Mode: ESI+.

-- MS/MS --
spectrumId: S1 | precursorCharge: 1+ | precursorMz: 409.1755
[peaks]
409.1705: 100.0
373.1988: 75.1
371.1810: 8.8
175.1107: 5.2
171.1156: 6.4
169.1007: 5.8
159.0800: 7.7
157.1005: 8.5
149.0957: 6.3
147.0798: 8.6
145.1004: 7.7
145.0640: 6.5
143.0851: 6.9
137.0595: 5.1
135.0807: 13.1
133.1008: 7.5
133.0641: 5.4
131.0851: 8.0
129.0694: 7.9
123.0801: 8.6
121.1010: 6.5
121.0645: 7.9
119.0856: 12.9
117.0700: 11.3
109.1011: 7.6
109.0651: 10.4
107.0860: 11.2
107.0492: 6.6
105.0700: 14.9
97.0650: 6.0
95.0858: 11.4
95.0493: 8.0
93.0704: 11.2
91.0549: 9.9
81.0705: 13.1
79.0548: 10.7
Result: Mass differences fit HCl to 373.1988. By mass alone: 169.1007 C13H13+, 143.0851 C11H11+, 135.0807 C9H11O+, 133.1008 C10H13+, 131.0851 C10H11+, 129.0694 C10H9+, 121.1010 C9H13+, 119.0856 C9H11+, 117.0700 C9H9+, 109.1011 C8H13+, 109.0651 C7H9O+, 107.0860 C8H11+, 107.0492 C7H7O+, 105.0700 C8H9+, 97.0650 C6H9O+, 95.0858 C7H11+, 95.0493 C6H7O+, 93.0704 C7H9+, 91.0549 C7H7+, 81.0705 C6H9+, 79.0548 C6H7+. Formula: undetermined. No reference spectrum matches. tR 561 s.

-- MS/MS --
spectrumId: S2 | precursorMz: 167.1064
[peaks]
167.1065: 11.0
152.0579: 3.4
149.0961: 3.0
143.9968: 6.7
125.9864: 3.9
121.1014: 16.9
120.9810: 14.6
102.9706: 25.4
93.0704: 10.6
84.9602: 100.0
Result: Best ion formula, uncertain: C10H15O2+. Some main peaks are unassigned, so the spectrum may be mixed. tR 562 s.

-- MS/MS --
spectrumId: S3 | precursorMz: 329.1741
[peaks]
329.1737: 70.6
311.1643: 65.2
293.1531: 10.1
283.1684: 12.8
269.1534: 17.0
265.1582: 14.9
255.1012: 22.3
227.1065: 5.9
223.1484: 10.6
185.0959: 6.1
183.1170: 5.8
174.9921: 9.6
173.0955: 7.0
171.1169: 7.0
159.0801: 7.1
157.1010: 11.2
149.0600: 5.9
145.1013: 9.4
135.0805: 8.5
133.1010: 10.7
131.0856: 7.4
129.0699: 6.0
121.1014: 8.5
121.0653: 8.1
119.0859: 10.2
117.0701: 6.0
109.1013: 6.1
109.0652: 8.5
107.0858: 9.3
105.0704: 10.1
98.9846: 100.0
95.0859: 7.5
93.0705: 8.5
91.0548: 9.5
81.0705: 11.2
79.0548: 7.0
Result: Ion formula C20H25O4+; adduct and structure open. Estimated probability 1.00. tR 563 s.
Peaks: 79.0548 C6H7+ | 81.0705 C6H9+ | 91.0548 C7H7+ | 93.0705 C7H9+ | 95.0859 C7H11+ | 105.0704 C8H9+ | 107.0858 C8H11+ | 109.0652 C7H9O+ | 109.1013 C8H13+ | 117.0701 C9H9+ | 119.0859 C9H11+ | 121.0653 C8H9O+ | 121.1014 C9H13+ | 129.0699 C10H9+ | 131.0856 C10H11+ | 133.1010 C10H13+ | 135.0805 C9H11O+ | 145.1013 C11H13+ | 149.0600 C9H9O2+ | 157.1010 C12H13+ | 159.0801 C11H11O+ | 171.1169 C13H15+ | 173.0955 C12H13O+ | 183.1170 C14H15+ | 185.0959 C13H13O+ | 223.1484 C17H19+ | 227.1065 C15H15O2+ | 255.1012 C16H15O3+ | 265.1582 C19H21O+ | 269.1534 C18H21O2+ | 283.1684 C19H23O2+ | 293.1531 C20H21O2+ | 311.1643 C20H23O3+ | 329.1737 precursor

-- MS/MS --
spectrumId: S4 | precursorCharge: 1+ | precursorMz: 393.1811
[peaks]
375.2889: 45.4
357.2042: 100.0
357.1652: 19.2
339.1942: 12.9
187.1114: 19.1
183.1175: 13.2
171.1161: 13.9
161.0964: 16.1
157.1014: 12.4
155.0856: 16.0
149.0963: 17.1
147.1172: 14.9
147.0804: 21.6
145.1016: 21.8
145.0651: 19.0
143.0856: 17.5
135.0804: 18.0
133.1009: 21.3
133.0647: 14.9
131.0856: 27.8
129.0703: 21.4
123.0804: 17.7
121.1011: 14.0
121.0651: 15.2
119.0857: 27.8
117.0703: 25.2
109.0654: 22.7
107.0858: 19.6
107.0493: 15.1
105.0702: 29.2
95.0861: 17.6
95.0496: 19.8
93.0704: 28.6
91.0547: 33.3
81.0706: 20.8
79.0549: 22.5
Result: Mass differences fit HCl to 357.2042. By mass alone: 157.1014 C12H13+, 155.0856 C12H11+, 149.0963 C10H13O+, 147.1172 C11H15+, 145.1016 C11H13+, 143.0856 C11H11+, 135.0804 C9H11O+, 133.1009 C10H13+, 131.0856 C10H11+, 129.0703 C10H9+, 123.0804 C8H11O+, 121.1011 C9H13+, 121.0651 C8H9O+, 119.0857 C9H11+, 117.0703 C9H9+, 109.0654 C7H9O+, 107.0858 C8H11+, 107.0493 C7H7O+, 105.0702 C8H9+, 95.0861 C7H11+, 95.0496 C6H7O+, 93.0704 C7H9+, 91.0547 C7H7+, 81.0706 C6H9+, 79.0549 C6H7+. Commonly read as 91.0547 (benzyl or tropylium), though other structures fit. Formula: undetermined. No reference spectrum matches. tR 563 s.

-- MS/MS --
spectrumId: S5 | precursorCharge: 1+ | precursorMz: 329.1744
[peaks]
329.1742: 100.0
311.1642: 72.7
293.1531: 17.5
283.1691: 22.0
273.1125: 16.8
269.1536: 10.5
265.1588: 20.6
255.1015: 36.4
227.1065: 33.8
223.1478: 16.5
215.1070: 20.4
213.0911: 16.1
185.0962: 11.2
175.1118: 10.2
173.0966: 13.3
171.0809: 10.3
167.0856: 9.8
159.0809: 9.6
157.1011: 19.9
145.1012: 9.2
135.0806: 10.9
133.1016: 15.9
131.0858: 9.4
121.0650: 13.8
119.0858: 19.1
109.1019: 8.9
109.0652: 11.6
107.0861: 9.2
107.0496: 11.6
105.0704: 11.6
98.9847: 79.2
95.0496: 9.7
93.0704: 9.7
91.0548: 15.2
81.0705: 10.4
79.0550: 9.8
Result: Ion formula C20H25O4+; adduct and structure open. Estimated probability 1.00. tR 569 s.
Peaks: 79.0550 C6H7+ | 81.0705 C6H9+ | 91.0548 C7H7+ | 93.0704 C7H9+ | 95.0496 C6H7O+ | 105.0704 C8H9+ | 107.0496 C7H7O+ | 107.0861 C8H11+ | 109.0652 C7H9O+ | 109.1019 C8H13+ | 119.0858 C9H11+ | 121.0650 C8H9O+ | 131.0858 C10H11+ | 133.1016 C10H13+ | 135.0806 C9H11O+ | 145.1012 C11H13+ | 157.1011 C12H13+ | 159.0809 C11H11O+ | 167.0856 C13H11+ | 171.0809 C12H11O+ | 173.0966 C12H13O+ | 175.1118 C12H15O+ | 185.0962 C13H13O+ | 213.0911 C14H13O2+ | 215.1070 C14H15O2+ | 223.1478 C17H19+ | 227.1065 C15H15O2+ | 255.1015 C16H15O3+ | 265.1588 C19H21O+ | 269.1536 C18H21O2+ | 273.1125 C16H17O4+ | 283.1691 C19H23O2+ | 293.1531 C20H21O2+ | 311.1642 C20H23O3+ | 329.1742 precursor

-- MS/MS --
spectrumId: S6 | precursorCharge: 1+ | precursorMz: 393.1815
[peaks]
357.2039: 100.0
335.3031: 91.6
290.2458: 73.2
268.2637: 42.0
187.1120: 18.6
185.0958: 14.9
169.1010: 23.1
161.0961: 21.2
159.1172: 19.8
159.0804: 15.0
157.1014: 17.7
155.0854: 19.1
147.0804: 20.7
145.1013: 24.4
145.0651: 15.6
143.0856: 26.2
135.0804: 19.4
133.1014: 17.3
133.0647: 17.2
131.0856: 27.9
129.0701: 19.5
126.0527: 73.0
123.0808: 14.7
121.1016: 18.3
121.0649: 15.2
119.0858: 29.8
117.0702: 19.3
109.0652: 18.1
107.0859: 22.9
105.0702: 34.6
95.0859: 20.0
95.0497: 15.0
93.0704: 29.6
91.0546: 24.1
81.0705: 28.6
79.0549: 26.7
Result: By mass alone: 169.1010 C13H13+, 159.1172 C12H15+, 157.1014 C12H13+, 155.0854 C12H11+, 145.1013 C11H13+, 143.0856 C11H11+, 135.0804 C9H11O+, 133.1014 C10H13+, 131.0856 C10H11+, 129.0701 C10H9+, 123.0808 C8H11O+, 121.1016 C9H13+, 121.0649 C8H9O+, 119.0858 C9H11+, 117.0702 C9H9+, 109.0652 C7H9O+, 107.0859 C8H11+, 105.0702 C8H9+, 95.0859 C7H11+, 95.0497 C6H7O+, 93.0704 C7H9+, 91.0546 C7H7+, 81.0705 C6H9+, 79.0549 C6H7+. Commonly read as 91.0546 (benzyl or tropylium), though other structures fit. Formula: undetermined. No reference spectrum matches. tR 573 s.

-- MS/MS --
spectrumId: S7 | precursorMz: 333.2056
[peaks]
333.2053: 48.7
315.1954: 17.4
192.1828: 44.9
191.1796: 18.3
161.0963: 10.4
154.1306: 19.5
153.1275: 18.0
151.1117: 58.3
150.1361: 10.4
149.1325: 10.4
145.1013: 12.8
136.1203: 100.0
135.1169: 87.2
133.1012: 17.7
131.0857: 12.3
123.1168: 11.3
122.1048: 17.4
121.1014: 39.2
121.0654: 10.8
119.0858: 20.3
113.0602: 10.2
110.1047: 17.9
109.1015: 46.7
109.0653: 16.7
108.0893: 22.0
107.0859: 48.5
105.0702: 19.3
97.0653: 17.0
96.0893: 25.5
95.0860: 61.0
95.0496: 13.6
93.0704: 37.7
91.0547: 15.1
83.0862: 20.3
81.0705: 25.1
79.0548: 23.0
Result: Likely formula C20H28O4 ([M+H]+, ion C20H29O4+). Estimated probability 0.77. tR 575 s.
Peaks: 79.0548 C6H7+ | 81.0705 C6H9+ | 83.0862 C6H11+ | 91.0547 C7H7+ | 93.0704 C7H9+ | 95.0496 C6H7O+ | 95.0860 C7H11+ | 97.0653 C6H9O+ | 105.0702 C8H9+ | 107.0859 C8H11+ | 109.0653 C7H9O+ | 109.1015 C8H13+ | 113.0602 C6H9O2+ | 119.0858 C9H11+ | 121.0654 C8H9O+ | 121.1014 C9H13+ | 123.1168 C9H15+ | 131.0857 C10H11+ | 133.1012 C10H13+ | 135.1169 C10H15+ | 145.1013 C11H13+ | 149.1325 C11H17+ | 151.1117 C10H15O+ | 153.1275 C10H17O+ | 161.0963 C11H13O+ | 191.1796 C14H23+ | 315.1954 C20H27O3+ | 333.2053 precursor

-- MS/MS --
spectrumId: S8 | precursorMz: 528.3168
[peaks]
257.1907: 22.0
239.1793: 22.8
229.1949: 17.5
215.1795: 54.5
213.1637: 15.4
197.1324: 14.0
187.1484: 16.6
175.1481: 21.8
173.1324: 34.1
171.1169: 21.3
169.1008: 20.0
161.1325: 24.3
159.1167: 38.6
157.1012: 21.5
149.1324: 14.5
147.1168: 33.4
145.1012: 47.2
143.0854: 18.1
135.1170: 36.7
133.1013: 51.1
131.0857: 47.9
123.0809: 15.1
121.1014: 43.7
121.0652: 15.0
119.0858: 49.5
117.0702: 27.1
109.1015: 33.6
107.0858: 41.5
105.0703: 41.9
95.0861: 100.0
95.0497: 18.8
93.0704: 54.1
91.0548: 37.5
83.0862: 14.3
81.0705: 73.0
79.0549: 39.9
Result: Best ion formula, uncertain: C27H46NO9+. Estimated probability 0.60. tR 577 s.
Peaks: 79.0549 C6H7+ | 81.0705 C6H9+ | 83.0862 C6H11+ | 91.0548 C7H7+ | 93.0704 C7H9+ | 95.0497 C6H7O+ | 95.0861 C7H11+ | 105.0703 C8H9+ | 107.0858 C8H11+ | 109.1015 C8H13+ | 117.0702 C9H9+ | 119.0858 C9H11+ | 121.0652 C8H9O+ | 121.1014 C9H13+ | 123.0809 C8H11O+ | 131.0857 C10H11+ | 133.1013 C10H13+ | 135.1170 C10H15+ | 143.0854 C11H11+ | 145.1012 C11H13+ | 147.1168 C11H15+ | 149.1324 C11H17+ | 157.1012 C12H13+ | 159.1167 C12H15+ | 161.1325 C12H17+ | 169.1008 C13H13+ | 171.1169 C13H15+ | 173.1324 C13H17+ | 175.1481 C13H19+ | 187.1484 C14H19+ | 197.1324 C15H17+ | 213.1637 C16H21+ | 215.1795 C16H23+ | 229.1949 C17H25+ | 239.1793 C18H23+ | 257.1907 C18H25O+

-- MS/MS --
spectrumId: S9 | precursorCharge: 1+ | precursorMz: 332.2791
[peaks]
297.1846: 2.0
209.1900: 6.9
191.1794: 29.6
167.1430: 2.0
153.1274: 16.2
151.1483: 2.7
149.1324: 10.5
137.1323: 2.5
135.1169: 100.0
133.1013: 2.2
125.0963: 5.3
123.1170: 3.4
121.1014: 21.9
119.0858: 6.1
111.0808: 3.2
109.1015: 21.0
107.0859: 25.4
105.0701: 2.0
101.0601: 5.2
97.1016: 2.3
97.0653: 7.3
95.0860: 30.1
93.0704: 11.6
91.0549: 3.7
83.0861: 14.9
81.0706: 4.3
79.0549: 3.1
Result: Likely formula C18H34O4 ([M+NH4]+, ion C18H38NO4+). Estimated probability 0.89. tR 579 s.
Possible structures for C18H34O4 [M+NH4]+ (probability): CC(C)CC(C)(C#CC(C)(CC(C)C)OCCO)OCCO 0.29 | not listed 0.71
Peaks: 81.0706 C6H9+ | 83.0861 C6H11+ | 93.0704 C7H9+ | 95.0860 C7H11+ | 97.0653 C6H9O+ | 101.0601 C5H9O2+ | 107.0859 C8H11+ | 109.1015 C8H13+ | 119.0858 C9H11+ | 121.1014 C9H13+ | 125.0963 C8H13O+ | 135.1169 C10H15+ | 149.1324 C11H17+ | 153.1274 C10H17O+

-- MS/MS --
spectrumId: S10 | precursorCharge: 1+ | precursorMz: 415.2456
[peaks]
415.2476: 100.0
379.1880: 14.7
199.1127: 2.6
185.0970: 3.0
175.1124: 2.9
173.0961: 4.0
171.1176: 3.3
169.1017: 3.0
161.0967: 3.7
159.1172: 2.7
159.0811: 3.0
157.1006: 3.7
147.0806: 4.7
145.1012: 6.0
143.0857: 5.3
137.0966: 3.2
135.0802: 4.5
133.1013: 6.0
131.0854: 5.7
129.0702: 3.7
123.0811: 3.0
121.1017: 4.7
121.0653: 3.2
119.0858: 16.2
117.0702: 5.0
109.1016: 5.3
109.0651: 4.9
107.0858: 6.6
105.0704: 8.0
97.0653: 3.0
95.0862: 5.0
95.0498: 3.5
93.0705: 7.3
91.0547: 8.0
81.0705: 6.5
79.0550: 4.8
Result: Likely formula C23H36O5 ([M+Na]+, ion C23H36NaO5+). Estimated probability 0.82. tR 589 s.
Peaks: 79.0550 C6H7+ | 81.0705 C6H9+ | 91.0547 C7H7+ | 93.0705 C7H9+ | 95.0498 C6H7O+ | 95.0862 C7H11+ | 97.0653 C6H9O+ | 105.0704 C8H9+ | 107.0858 C8H11+ | 109.0651 C7H9O+ | 109.1016 C8H13+ | 117.0702 C9H9+ | 119.0858 C9H11+ | 121.0653 C8H9O+ | 121.1017 C9H13+ | 123.0811 C8H11O+ | 129.0702 C10H9+ | 131.0854 C10H11+ | 133.1013 C10H13+ | 135.0802 C9H11O+ | 137.0966 C9H13O+ | 143.0857 C11H11+ | 145.1012 C11H13+ | 147.0806 C10H11O+ | 157.1006 C12H13+ | 159.0811 C11H11O+ | 159.1172 C12H15+ | 161.0967 C11H13O+ | 169.1017 C13H13+ | 171.1176 C13H15+ | 173.0961 C12H13O+ | 175.1124 C12H15O+ | 185.0970 C13H13O+ | 199.1127 C14H15O+ | 415.2476 precursor

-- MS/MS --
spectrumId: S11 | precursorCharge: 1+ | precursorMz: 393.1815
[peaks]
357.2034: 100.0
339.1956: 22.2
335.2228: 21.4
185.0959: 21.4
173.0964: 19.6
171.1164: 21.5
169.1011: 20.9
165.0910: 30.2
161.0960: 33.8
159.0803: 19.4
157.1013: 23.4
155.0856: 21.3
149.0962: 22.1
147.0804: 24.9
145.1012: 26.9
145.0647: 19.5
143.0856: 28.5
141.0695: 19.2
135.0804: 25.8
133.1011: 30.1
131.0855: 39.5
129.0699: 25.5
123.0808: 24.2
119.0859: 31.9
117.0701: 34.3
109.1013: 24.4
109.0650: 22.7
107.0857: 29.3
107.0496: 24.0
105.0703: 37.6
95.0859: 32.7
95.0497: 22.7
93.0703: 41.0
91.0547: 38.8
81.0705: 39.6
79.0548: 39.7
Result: By mass alone: 171.1164 C13H15+, 169.1011 C13H13+, 157.1013 C12H13+, 155.0856 C12H11+, 149.0962 C10H13O+, 145.1012 C11H13+, 143.0856 C11H11+, 141.0695 C11H9+, 135.0804 C9H11O+, 133.1011 C10H13+, 131.0855 C10H11+, 129.0699 C10H9+, 123.0808 C8H11O+, 119.0859 C9H11+, 117.0701 C9H9+, 109.1013 C8H13+, 109.0650 C7H9O+, 107.0857 C8H11+, 107.0496 C7H7O+, 105.0703 C8H9+, 95.0859 C7H11+, 95.0497 C6H7O+, 93.0703 C7H9+, 91.0547 C7H7+, 81.0705 C6H9+, 79.0548 C6H7+. Commonly read as 91.0547 (benzyl or tropylium), though other structures fit. Formula: undetermined. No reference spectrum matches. tR 589 s.

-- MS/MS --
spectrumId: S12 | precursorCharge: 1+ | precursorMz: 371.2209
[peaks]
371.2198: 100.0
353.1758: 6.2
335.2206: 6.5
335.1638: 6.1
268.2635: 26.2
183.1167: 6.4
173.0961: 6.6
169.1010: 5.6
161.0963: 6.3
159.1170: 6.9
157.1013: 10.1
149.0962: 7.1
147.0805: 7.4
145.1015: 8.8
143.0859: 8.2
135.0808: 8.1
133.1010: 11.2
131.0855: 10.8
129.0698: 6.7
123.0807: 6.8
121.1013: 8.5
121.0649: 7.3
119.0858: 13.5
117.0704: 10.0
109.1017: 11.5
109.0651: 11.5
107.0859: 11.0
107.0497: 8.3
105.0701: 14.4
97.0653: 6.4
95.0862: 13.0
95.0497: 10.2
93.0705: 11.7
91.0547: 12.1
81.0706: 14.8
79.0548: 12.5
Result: By mass alone: 169.1010 C13H13+, 159.1170 C12H15+, 157.1013 C12H13+, 149.0962 C10H13O+, 145.1015 C11H13+, 143.0859 C11H11+, 135.0808 C9H11O+, 133.1010 C10H13+, 131.0855 C10H11+, 129.0698 C10H9+, 123.0807 C8H11O+, 121.1013 C9H13+, 121.0649 C8H9O+, 119.0858 C9H11+, 117.0704 C9H9+, 109.1017 C8H13+, 109.0651 C7H9O+, 107.0859 C8H11+, 107.0497 C7H7O+, 105.0701 C8H9+, 97.0653 C6H9O+, 95.0862 C7H11+, 95.0497 C6H7O+, 93.0705 C7H9+, 91.0547 C7H7+, 81.0706 C6H9+, 79.0548 C6H7+. Commonly read as 91.0547 (benzyl or tropylium), though other structures fit. Formula: undetermined. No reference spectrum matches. tR 593 s.

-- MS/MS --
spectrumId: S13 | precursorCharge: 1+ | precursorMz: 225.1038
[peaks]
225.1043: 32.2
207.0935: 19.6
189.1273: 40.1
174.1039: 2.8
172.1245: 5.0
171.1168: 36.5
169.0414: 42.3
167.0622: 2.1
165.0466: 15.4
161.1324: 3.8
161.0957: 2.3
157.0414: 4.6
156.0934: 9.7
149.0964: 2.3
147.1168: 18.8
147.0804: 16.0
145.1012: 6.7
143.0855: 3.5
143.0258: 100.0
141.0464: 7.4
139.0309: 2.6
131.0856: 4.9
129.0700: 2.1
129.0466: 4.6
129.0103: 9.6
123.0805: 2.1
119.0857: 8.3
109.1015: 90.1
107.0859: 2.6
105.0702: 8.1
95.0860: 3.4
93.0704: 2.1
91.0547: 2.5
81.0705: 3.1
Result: Likely formula C13H17ClO ([M+H]+, ion C13H18ClO+). Estimated probability 0.79. tR 601 s.
Peaks: 105.0702 C8H9+ | 109.1015 C8H13+ | 119.0857 C9H11+ | 129.0103 C6H6ClO+ | 129.0466 C7H10Cl+ | 131.0856 C10H11+ | 141.0464 C8H10Cl+ | 143.0258 C7H8ClO+ | 145.1012 C11H13+ | 147.0804 C10H11O+ | 147.1168 C11H15+ | 157.0414 C8H10ClO+ | 165.0466 C10H10Cl+ | 169.0414 C9H10ClO+ | 171.1168 C13H15+ | 189.1273 C13H17O+ | 207.0935 C13H16Cl+ | 225.1043 precursor

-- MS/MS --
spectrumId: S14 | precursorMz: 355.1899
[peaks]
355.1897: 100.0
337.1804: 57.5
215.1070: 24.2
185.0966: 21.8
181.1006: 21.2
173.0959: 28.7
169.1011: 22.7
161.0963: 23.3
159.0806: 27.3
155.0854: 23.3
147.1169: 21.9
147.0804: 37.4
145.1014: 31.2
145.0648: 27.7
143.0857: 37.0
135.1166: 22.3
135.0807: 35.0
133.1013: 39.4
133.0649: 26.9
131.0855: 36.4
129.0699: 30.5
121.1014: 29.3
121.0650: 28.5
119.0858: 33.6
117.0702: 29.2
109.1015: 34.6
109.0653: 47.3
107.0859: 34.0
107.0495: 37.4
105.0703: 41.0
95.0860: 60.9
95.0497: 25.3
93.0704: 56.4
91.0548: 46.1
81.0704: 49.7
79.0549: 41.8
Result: Best ion formula, uncertain: C20H28NaO4+. Estimated probability 0.65. tR 603 s.
Peaks: 79.0549 C6H7+ | 81.0704 C6H9+ | 91.0548 C7H7+ | 93.0704 C7H9+ | 95.0497 C6H7O+ | 95.0860 C7H11+ | 105.0703 C8H9+ | 107.0495 C7H7O+ | 107.0859 C8H11+ | 109.0653 C7H9O+ | 109.1015 C8H13+ | 117.0702 C9H9+ | 119.0858 C9H11+ | 121.0650 C8H9O+ | 121.1014 C9H13+ | 129.0699 C10H9+ | 131.0855 C10H11+ | 133.0649 C9H9O+ | 133.1013 C10H13+ | 135.0807 C9H11O+ | 135.1166 C10H15+ | 143.0857 C11H11+ | 145.0648 C10H9O+ | 145.1014 C11H13+ | 147.0804 C10H11O+ | 147.1169 C11H15+ | 155.0854 C12H11+ | 159.0806 C11H11O+ | 161.0963 C11H13O+ | 169.1011 C13H13+ | 173.0959 C12H13O+ | 181.1006 C14H13+ | 185.0966 C13H13O+ | 215.1070 C14H15O2+ | 355.1897 precursor

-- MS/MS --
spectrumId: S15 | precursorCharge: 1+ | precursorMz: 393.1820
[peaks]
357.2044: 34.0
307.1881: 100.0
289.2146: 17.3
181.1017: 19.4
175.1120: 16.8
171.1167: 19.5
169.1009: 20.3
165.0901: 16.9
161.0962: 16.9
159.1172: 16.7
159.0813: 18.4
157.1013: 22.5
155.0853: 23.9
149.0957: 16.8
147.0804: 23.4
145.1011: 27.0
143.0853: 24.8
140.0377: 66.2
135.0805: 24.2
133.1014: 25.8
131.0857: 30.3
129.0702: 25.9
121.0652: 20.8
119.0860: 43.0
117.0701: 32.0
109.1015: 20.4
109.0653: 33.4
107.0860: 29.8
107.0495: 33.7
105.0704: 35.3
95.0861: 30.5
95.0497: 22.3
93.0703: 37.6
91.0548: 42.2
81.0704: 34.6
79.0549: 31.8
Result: Best ion formula, uncertain: C23H30KO3+. This ion alone may not settle the call. Estimated probability 0.64. tR 604 s.
Peaks: 79.0549 C6H7+ | 81.0704 C6H9+ | 91.0548 C7H7+ | 93.0703 C7H9+ | 95.0497 C6H7O+ | 95.0861 C7H11+ | 105.0704 C8H9+ | 107.0495 C7H7O+ | 107.0860 C8H11+ | 109.0653 C7H9O+ | 109.1015 C8H13+ | 117.0701 C9H9+ | 119.0860 C9H11+ | 121.0652 C8H9O+ | 129.0702 C10H9+ | 131.0857 C10H11+ | 133.1014 C10H13+ | 135.0805 C9H11O+ | 143.0853 C11H11+ | 145.1011 C11H13+ | 147.0804 C10H11O+ | 149.0957 C10H13O+ | 155.0853 C12H11+ | 157.1013 C12H13+ | 159.0813 C11H11O+ | 159.1172 C12H15+ | 161.0962 C11H13O+ | 169.1009 C13H13+ | 171.1167 C13H15+ | 175.1120 C12H15O+ | 181.1017 C14H13+

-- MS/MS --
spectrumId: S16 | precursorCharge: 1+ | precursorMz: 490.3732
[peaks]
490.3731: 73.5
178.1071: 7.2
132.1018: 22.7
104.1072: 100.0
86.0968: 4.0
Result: Likely LDGCC 16:0, CCCCCCCCCCCCCCCC(=O)OCC(O)COC(OCC[N+](C)(C)C)C(=O)[O-] or a close isomer (C26H51NO7, [M+H]+). Estimated probability 0.84. tR 613 s.
Possible structures for C26H51NO7 [M+H]+ (probability): LDGCC 16:0, CCCCCCCCCCCCCCCC(=O)OCC(O)COC(OCC[N+](C)(C)C)C(=O)[O-] 0.84 | not listed 0.16
Peaks: 86.0968 C5H12N+ | 104.1072 C5H14NO+ | 132.1018 C6H14NO2+ | 178.1071 C7H16NO4+ | 490.3731 precursor

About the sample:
Source given for the study: environmental samples
Acquired on: Q Exactive
Material: seawater dissolved organic matter
Method: IODA acquisition, positive mode
Study: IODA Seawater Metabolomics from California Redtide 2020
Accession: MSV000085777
